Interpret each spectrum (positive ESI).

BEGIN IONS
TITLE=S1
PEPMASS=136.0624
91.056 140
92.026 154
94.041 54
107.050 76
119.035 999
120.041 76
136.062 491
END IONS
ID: Ion formula probably C5H6N5+. A better scan would help confirm this. RT = 21 s.
Assigned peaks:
  119.035 C5H3N4+
  136.062 precursor

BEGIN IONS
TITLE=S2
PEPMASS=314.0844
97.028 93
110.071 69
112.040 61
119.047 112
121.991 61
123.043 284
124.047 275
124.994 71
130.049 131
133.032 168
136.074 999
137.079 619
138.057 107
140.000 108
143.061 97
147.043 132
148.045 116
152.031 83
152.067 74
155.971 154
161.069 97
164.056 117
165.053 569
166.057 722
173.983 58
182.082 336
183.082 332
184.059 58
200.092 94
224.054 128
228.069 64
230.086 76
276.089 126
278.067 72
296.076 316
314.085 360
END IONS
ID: Ion formula probably C11H17NNaO8+. A better scan would help confirm this. RT = 19 s

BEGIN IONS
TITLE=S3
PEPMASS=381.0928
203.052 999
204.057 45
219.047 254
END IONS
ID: Ranked ion formulas (unconfirmed): C18H22O5PS+ 0.39. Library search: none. RT = 17 s

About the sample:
Source given for the study: food metagenome
Mass spectrometer: maXis
Extract: ethanol-water
Material: food
Method: C18 reverse phase, positive ESI, maXis Impact HD
Dataset: GFOP - Food - Plate1-26;28
